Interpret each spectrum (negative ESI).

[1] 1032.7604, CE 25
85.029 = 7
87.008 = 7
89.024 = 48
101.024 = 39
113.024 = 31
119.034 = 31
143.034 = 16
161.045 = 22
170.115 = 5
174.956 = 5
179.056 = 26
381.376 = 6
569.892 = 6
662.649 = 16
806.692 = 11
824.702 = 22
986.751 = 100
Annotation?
The ion is C56H106NO15-. Elutes at 14.0 min.

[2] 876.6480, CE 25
238.859 = 8
241.217 = 12 (C15H29O2-)
255.235 = 8 (C16H31O2-)
303.234 = 100 (C20H31O2-)
305.250 = 9 (C20H33O2-)
315.048 = 7
329.250 = 47 (C22H33O2-)
367.359 = 22 (C24H47O2-)
393.375 = 40 (C26H49O2-)
816.696 = 41
876.652 = 30 (C49H92NNaO8P- (precursor))
Identity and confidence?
Best ion formula, uncertain: C49H92NNaO8P-. Another ion of the same compound would help confirm this. Elutes at 14.1 min.

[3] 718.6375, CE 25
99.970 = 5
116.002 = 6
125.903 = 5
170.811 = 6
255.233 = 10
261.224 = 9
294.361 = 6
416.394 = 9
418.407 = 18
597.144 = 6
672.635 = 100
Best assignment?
The ion is C45H84NO5-. Elutes at 14.2 min.

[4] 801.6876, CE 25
78.958 = 13
168.043 = 40 (C4H11NO4P-)
253.218 = 4 (C16H29O2-)
254.222 = 2
281.250 = 4 (C18H33O2-)
282.254 = 3
338.319 = 1
340.331 = 1
367.361 = 1
368.362 = 1
801.688 = 100 (C46H94N2O6P- (precursor))
Which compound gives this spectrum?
Tentatively the lipid SM 41:0;O2 (C46H95N2O6P, [M-H]-). Elutes at 14.2 min.

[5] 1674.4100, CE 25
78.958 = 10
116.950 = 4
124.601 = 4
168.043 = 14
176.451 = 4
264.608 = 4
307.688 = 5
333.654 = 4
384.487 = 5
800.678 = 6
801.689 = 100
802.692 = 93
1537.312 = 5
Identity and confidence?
The ion is C100H189N2O16-. Another ion of the same compound would help confirm this. Some main peaks are unassigned, so the spectrum may be mixed. Elutes at 14.2 min.

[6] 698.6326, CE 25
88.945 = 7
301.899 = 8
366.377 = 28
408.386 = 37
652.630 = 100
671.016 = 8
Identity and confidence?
The ion is C42H84NO6-. Elutes at 14.3 min.

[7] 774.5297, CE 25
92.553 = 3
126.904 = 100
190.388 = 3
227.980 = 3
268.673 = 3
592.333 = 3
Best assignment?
Best ion formula, uncertain: C41H77NO10P-. A better scan would help confirm this. Some main peaks are unassigned, so the spectrum may be mixed. Elutes at 14.3 min.

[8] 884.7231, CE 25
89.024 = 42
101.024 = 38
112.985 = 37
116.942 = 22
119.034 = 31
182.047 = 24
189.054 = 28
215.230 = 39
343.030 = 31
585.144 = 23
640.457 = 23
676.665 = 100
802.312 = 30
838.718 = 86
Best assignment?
Best ion formula, uncertain: C51H98NO10-. Elutes at 14.4 min.

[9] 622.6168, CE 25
87.897 = 2
239.239 = 7 (C16H31O-)
287.936 = 1
300.292 = 4 (C18H38NO2-)
321.319 = 8
338.343 = 4 (C22H44NO-)
339.328 = 8 (C22H43O2-)
364.360 = 39 (C24H46NO-)
380.356 = 8
380.402 = 1
543.235 = 1
574.597 = 10
590.594 = 12
622.616 = 100 (C40H80NO3- (precursor))
What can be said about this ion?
Tentatively the lipid Cer 40:0;O2 (C40H81NO3, [M-H]-). Elutes at 14.5 min.

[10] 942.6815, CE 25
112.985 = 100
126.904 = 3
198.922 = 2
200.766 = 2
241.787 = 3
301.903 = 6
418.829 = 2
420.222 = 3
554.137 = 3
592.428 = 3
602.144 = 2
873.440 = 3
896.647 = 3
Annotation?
Best ion formula, uncertain: C50H98NNaO11P-. Another ion of the same compound would help confirm this. Elutes at 14.5 min.

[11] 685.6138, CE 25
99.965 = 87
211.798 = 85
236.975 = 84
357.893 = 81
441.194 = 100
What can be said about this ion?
Likely inorganic or metal-containing ion. Elutes at 14.5 min.

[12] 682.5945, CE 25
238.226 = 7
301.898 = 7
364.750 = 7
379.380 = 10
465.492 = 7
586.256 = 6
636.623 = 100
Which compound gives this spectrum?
Best ion formula, uncertain: C42H81ClNO3-. Another ion of the same compound would help confirm this. Some main peaks are unassigned, so the spectrum may be mixed. The spectrum may be mixed. Elutes at 14.6 min.

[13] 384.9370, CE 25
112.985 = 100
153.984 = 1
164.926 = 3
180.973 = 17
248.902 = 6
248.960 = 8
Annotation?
Reads as salt cluster ion (C6O6F9Na2-). Elutes at 14.6 min.

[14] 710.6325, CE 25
75.008 = 15
353.960 = 5
371.351 = 4
408.387 = 7
484.823 = 5
664.627 = 100 (C42H82NO4- loss of CH2O2)
664.747 = 8
Which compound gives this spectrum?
Best ion formula, uncertain: C43H84NO6-. Another ion of the same compound would help confirm this. Elutes at 14.6 min.

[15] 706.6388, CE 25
86.568 = 12
95.111 = 11
112.874 = 11
115.302 = 11
660.634 = 100 (C43H82NO3- loss of CH2O2)
Which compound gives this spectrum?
Best ion formula, uncertain: C44H84NO5-. Elutes at 14.7 min.

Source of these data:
Source: Homo sapiens
Mass spectrometer: ABI Sciex 6600 TripleTOF
Strain: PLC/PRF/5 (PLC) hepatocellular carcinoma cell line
Material: Cultured cells
Genotype: circLARP2 knockout
Sample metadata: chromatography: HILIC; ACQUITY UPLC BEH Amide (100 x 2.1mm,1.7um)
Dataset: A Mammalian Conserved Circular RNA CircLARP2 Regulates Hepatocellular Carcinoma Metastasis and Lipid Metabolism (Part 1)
